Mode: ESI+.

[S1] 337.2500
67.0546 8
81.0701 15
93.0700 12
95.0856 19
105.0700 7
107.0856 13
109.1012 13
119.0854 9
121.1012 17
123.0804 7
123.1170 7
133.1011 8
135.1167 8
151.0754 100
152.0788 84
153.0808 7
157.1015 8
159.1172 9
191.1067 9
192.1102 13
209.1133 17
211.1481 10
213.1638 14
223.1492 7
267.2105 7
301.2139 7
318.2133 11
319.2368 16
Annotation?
By mass alone: 159.1172 C12H15+, 157.1015 C12H13+, 135.1167 C10H15+, 133.1011 C10H13+, 123.1170 C9H15+, 119.0854 C9H11+, 109.1012 C8H13+, 107.0856 C8H11+, 105.0700 C8H9+, 95.0856 C7H11+, 93.0700 C7H9+, 81.0701 C6H9+, 67.0546 C5H7+. RT 300 s.

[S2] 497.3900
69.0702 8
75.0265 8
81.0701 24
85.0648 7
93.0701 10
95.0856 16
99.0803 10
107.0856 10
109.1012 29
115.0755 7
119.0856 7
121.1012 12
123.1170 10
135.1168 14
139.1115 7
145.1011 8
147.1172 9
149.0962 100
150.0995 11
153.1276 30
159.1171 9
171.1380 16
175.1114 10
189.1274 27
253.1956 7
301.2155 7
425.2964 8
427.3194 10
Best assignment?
By mass alone: 159.1171 C12H15+, 147.1172 C11H15+, 145.1011 C11H13+, 135.1168 C10H15+, 123.1170 C9H15+, 119.0856 C9H11+, 109.1012 C8H13+, 107.0856 C8H11+, 95.0856 C7H11+, 93.0701 C7H9+, 81.0701 C6H9+, 69.0702 C5H9+. RT 262 s.

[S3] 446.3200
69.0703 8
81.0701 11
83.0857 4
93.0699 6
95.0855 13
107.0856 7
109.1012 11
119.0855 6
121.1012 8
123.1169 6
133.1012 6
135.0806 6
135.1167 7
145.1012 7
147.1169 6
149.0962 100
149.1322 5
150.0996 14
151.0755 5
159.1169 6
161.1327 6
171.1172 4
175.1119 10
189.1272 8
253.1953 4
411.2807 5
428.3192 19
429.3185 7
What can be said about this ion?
By mass alone: 161.1327 C12H17+, 159.1169 C12H15+, 147.1169 C11H15+, 145.1012 C11H13+, 135.1167 C10H15+, 133.1012 C10H13+, 123.1169 C9H15+, 119.0855 C9H11+, 109.1012 C8H13+, 107.0856 C8H11+, 95.0855 C7H11+, 93.0699 C7H9+, 81.0701 C6H9+, 69.0703 C5H9+. RT 295 s.

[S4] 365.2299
57.0704 7 C4H9+
67.0547 7 C5H7+
69.0702 7 C5H9+
81.0701 13 C6H9+
83.0857 6 C6H11+
93.0697 10 C7H9+
95.0855 15 C7H11+
105.0701 5 C8H9+
107.0855 11 C8H11+
109.1012 10 C8H13+
119.0855 8 C9H11+
121.1009 8
133.1014 8 C10H13+
135.1167 6 C10H15+
145.1014 5 C11H13+
147.1167 5 C11H15+
149.0961 8 C10H13O+
161.1328 7 C12H17+
165.0910 28 C10H13O2+
173.1328 5 C13H17+
247.1333 8 C15H19O3+
257.1899 7 C18H25O+
261.1482 11 C16H21O3+
325.2136 5
329.2462 7
347.2585 6
348.2565 6
365.2298 100 C21H33O5+ (precursor)
Annotation?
Best ion formula, uncertain: C21H33O5+. A better scan would help confirm this. RT 306 s.

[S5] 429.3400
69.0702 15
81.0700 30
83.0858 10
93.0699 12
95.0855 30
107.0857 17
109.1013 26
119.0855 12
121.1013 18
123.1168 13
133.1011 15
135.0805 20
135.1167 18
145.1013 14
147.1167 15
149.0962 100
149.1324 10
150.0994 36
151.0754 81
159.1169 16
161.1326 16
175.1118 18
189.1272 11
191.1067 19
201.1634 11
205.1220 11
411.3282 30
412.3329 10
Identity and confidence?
Losses from the precursor: H2O to 411.3282. By mass alone: 161.1326 C12H17+, 159.1169 C12H15+, 149.1324 C11H17+, 147.1167 C11H15+, 145.1013 C11H13+, 135.1167 C10H15+, 133.1011 C10H13+, 123.1168 C9H15+, 119.0855 C9H11+, 109.1013 C8H13+, 107.0857 C8H11+, 95.0855 C7H11+, 93.0699 C7H9+, 83.0858 C6H11+, 81.0700 C6H9+, 69.0702 C5H9+. RT 305 s.

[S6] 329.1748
67.0545 5 C5H7+
69.0702 5 C5H9+
81.0700 11 C6H9+
93.0702 5 C7H9+
95.0856 10 C7H11+
98.9842 8
99.0806 4 C6H11O+
105.0700 5 C8H9+
107.0856 6 C8H11+
109.1012 8 C8H13+
119.0855 5 C9H11+
121.0285 7 C7H5O2+
121.1012 8
125.0961 7 C8H13O+
133.1008 4 C10H13+
145.1011 6 C11H13+
147.1171 5 C11H15+
159.1167 4 C12H15+
161.0601 6 C10H9O2+
201.0910 11 C13H13O2+
213.0911 4 C14H13O2+
227.1070 7 C15H15O2+
275.2004 10
277.1791 4
283.1689 27 C19H23O2+ (CH2O2 lost)
284.1717 6
293.2106 7
329.1745 100 C20H25O4+ (precursor)
What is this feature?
Ion C20H25O4+, likely [M+H]+ of C20H24O4; structure open. RT 261 s.
Ranked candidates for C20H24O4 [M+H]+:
  CC1(C(=O)O)CCCC2(C)C3=C(CCC12)C(=O)c1occc1CC3 0.24
  CC1OC(=O)c2cc3c(cc21)CCC1C(C)(C(=O)O)CCCC31C 0.04
  something else 0.72

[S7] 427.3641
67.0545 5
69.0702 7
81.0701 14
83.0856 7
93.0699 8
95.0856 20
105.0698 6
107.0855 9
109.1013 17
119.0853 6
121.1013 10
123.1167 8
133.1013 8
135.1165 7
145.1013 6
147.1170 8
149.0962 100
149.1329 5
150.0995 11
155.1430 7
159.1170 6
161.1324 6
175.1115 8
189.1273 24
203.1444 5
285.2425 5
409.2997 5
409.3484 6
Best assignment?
By mass alone: 161.1324 C12H17+, 159.1170 C12H15+, 147.1170 C11H15+, 145.1013 C11H13+, 135.1165 C10H15+, 133.1013 C10H13+, 123.1167 C9H15+, 119.0853 C9H11+, 109.1013 C8H13+, 107.0855 C8H11+, 105.0698 C8H9+, 95.0856 C7H11+, 93.0699 C7H9+, 83.0856 C6H11+, 81.0701 C6H9+, 69.0702 C5H9+. Tentative formulas, best first: C23H47N4O3+ (100% of fragment height). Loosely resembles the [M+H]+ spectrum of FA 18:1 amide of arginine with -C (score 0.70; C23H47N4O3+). RT 292 s.

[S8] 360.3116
67.0546 33 C5H7+
69.0701 18 C5H9+
71.0859 25 C5H11+
79.0544 18 C6H7+
81.0701 63 C6H9+
83.0856 19 C6H11+
93.0700 31 C7H9+
95.0856 68 C7H11+
99.0805 39 C6H11O+
105.0700 22 C8H9+
107.0855 33 C8H11+
109.1012 37 C8H13+
119.0856 34 C9H11+
121.1011 39
123.1170 23 C9H15+
133.1013 29 C10H13+
135.1168 27 C10H15+
136.1203 22
147.1169 44 C11H15+
148.1209 17
149.0962 63 C10H13O+
149.1330 26 C11H17+
162.1366 16
261.2213 17 C18H29O+ (C2H13NO3 lost)
279.2318 100 C18H31O2+ (C2H11NO2 lost)
280.2348 20
297.2417 100 C18H33O3+ (C2H9NO lost)
298.2445 26
Annotation?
Ion C20H42NO4+, likely [M+NH4]+ of C20H38O4; structure open. Likely class: Fatty Acyls. RT 295 s.

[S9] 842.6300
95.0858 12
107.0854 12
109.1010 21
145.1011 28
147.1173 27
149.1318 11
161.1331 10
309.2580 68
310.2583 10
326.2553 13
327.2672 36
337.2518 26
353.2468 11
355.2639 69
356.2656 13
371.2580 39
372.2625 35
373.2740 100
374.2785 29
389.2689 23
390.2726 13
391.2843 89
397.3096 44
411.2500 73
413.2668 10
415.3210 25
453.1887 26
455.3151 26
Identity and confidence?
By mass alone: 161.1331 C12H17+, 147.1173 C11H15+, 145.1011 C11H13+, 109.1010 C8H13+, 107.0854 C8H11+, 95.0858 C7H11+. RT 286 s.

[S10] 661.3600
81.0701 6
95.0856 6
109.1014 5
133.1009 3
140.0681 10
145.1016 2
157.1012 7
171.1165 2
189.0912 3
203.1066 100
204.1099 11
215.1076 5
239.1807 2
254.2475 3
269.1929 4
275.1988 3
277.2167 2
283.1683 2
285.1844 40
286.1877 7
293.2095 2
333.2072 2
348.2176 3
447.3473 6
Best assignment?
By mass alone: 157.1012 C12H13+, 109.1014 C8H13+, 95.0856 C7H11+, 81.0701 C6H9+. RT 273 s.

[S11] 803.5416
81.0702 4
321.1824 22 C20H26NaO2+
322.1872 4
339.1935 15
340.1966 3
485.3242 11
486.3259 15
487.3396 23
488.3166 100 C29H44O6+•
Which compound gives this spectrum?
Best ion formula, uncertain: C48H76NaO8+. A better scan would help confirm this. RT 301 s.

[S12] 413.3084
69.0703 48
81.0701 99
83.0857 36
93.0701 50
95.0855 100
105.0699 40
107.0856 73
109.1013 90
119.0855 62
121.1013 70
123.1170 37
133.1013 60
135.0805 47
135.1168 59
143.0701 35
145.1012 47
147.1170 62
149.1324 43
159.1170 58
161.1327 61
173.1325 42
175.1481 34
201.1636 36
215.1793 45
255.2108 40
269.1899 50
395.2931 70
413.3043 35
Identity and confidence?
By mass alone: 173.1325 C13H17+, 161.1327 C12H17+, 159.1170 C12H15+, 149.1324 C11H17+, 147.1170 C11H15+, 145.1012 C11H13+, 135.1168 C10H15+, 133.1013 C10H13+, 123.1170 C9H15+, 119.0855 C9H11+, 109.1013 C8H13+, 107.0856 C8H11+, 105.0699 C8H9+, 95.0855 C7H11+, 93.0701 C7H9+, 83.0857 C6H11+, 81.0701 C6H9+, 69.0703 C5H9+. Tentative formulas, best first: C24H45O3S+ (90% of fragment height). RT 304 s.

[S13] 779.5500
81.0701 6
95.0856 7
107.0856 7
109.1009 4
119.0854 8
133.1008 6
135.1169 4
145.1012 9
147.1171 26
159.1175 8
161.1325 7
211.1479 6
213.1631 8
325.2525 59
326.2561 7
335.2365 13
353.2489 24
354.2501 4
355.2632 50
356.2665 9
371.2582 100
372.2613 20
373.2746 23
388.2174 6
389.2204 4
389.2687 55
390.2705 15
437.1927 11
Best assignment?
By mass alone: 161.1325 C12H17+, 159.1175 C12H15+, 147.1171 C11H15+, 145.1012 C11H13+, 133.1008 C10H13+, 119.0854 C9H11+, 107.0856 C8H11+, 95.0856 C7H11+, 81.0701 C6H9+. RT 290 s.

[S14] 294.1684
81.0700 7 C6H9+
93.0700 9 C7H9+
95.0855 6 C7H11+
107.0856 5 C8H11+
121.1012 5
123.0440 5 C7H7O2+
139.0753 8 C8H11O2+
151.0754 6 C9H11O2+
165.0911 22 C10H13O2+
177.0910 4 C11H13O2+
185.1324 5 C14H17+
189.0911 14 C12H13O2+
189.1272 7 C13H17O+
203.1067 10 C13H15O2+ (C3H9NO2 lost)
213.1276 9 C15H17O+ (CH7NO3 lost)
215.1069 15 C14H15O2+ (C2H9NO2 lost)
217.1224 14 C14H17O2+ (C2H7NO2 lost)
226.0993 5
231.1380 92 C15H19O2+ (CH5NO2 lost)
232.1412 17
241.1223 30 C16H17O2+ (2 H2O + NH3 lost)
242.1260 5
249.1122 5 C14H17O4+ (C2H7N lost)
259.1326 87 C16H19O3+ (H2O + NH3 lost)
260.1360 19
277.1431 100 C16H21O4+ (NH3 lost)
277.2126 10
278.1464 20
What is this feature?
Ion C16H24NO4+, likely [M+NH4]+ of C16H20O4; structure open. A better scan would help confirm this. RT 265 s.
Ranked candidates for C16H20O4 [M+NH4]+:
  CC1=C(C)C(=O)C(CCC2(C)CCC(=O)O2)=C(C)C1=O 0.21
  something else 0.79

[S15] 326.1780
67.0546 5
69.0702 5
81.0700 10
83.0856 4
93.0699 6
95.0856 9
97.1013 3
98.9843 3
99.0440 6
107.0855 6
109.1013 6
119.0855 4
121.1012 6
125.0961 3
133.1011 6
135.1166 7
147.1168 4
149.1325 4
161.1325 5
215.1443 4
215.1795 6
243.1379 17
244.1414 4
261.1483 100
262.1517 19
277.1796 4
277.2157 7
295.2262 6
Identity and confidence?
By mass alone: 135.1166 C10H15+, 133.1011 C10H13+, 109.1013 C8H13+, 107.0855 C8H11+, 95.0856 C7H11+, 93.0699 C7H9+, 81.0700 C6H9+. Tentative formulas, best first: C17H28NO3S+ (84% of fragment height). RT 302 s.

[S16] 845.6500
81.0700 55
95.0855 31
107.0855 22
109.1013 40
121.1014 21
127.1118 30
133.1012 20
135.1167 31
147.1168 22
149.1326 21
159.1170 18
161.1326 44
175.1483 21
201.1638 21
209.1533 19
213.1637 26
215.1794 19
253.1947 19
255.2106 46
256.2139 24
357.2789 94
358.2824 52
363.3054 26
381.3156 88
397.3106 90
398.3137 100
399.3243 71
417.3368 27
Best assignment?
By mass alone: 161.1326 C12H17+, 159.1170 C12H15+, 149.1326 C11H17+, 147.1168 C11H15+, 135.1167 C10H15+, 133.1012 C10H13+, 109.1013 C8H13+, 107.0855 C8H11+, 95.0855 C7H11+, 81.0700 C6H9+. RT 267 s.

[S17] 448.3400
69.0703 26 C5H9+
81.0701 49 C6H9+
83.0857 20 C6H11+
93.0701 27 C7H9+
95.0856 66 C7H11+
107.0856 44 C8H11+
109.1012 46 C8H13+
119.0855 28 C9H11+
121.1012 47
133.1011 24 C10H13+
135.0806 28 C9H11O+
135.1170 24 C10H15+
145.1006 26 C11H13+
147.1169 26 C11H15+
149.0963 100 C10H13O+
150.0996 75
151.0756 53 C9H11O2+
159.1165 25 C12H15+
165.0910 21 C10H13O2+
173.1326 21 C13H17+
175.1119 24 C12H15O+
191.1065 23 C12H15O2+
211.1484 21 C16H19+
253.1946 28
395.2943 55 C27H39O2+ (2 H2O + NH3 lost)
413.3051 60 C27H41O3+ (H2O + NH3 lost)
429.3235 22 C27H43NO3+•
431.3174 35 C27H43O4+ (NH3 lost)
Which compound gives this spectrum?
Best ion formula, uncertain: C27H46NO4+. A better scan would help confirm this. RT 305 s.

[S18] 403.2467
67.0548 20 C5H7+
81.0702 38 C6H9+
83.0859 13 C6H11+
93.0700 33 C7H9+
95.0856 82 C7H11+
105.0699 18 C8H9+
107.0857 30 C8H11+
109.1011 30 C8H13+
119.0857 23 C9H11+
121.1012 36
123.1170 16 C9H15+
133.1011 16 C10H13+
135.1168 23 C10H15+
145.1014 21 C11H13+
147.1164 20 C11H15+
149.0965 14 C10H13O+
149.1324 15 C11H17+
159.1165 19 C12H15+
161.1325 16 C12H17+
173.1333 13 C13H17+
199.1480 20 C15H19+
201.1641 17 C15H21+
309.2583 13
321.2218 14 C23H29O+ (CH6O4 lost)
339.2318 72 C23H31O2+ (CH2O2 + H2O lost)
340.2358 18
357.2424 28 C23H33O3+ (CH2O2 lost)
403.2484 100 C24H35O5+ (precursor)
Identity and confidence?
Ion C24H35O5+, likely [M+H]+ of C24H34O5; structure open. RT 264 s.

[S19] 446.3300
74.0603 14 C3H8NO+
81.0701 23 C6H9+
93.0699 11 C7H9+
95.0855 25 C7H11+
105.0699 8 C8H9+
107.0856 16 C8H11+
109.0648 13 C7H9O+
109.1012 28 C8H13+
119.0856 14 C9H11+
121.1011 15
123.1169 10 C9H15+
133.1012 16 C10H13+
135.1169 12 C10H15+
145.1012 12 C11H13+
147.1167 16 C11H15+
149.0961 39 C10H13O+
149.1324 10 C11H17+
151.0754 9 C9H11O2+
159.1169 15 C12H15+
161.1326 12 C12H17+
173.1325 9 C13H17+
175.1122 11 C12H15O+
177.1279 9 C12H17O+
189.1273 22 C13H17O+
255.2106 8
411.2864 23
428.3163 100 C24H46NO3S+ (H2O lost)
429.3188 34
What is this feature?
Best ion formula, uncertain: C24H48NO4S+. RT 278 s.

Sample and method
Organism or sample type: Rattus norvegicus
Mass spectrometer: Q Exactive
Material: feces
Title: ONR RatStudy
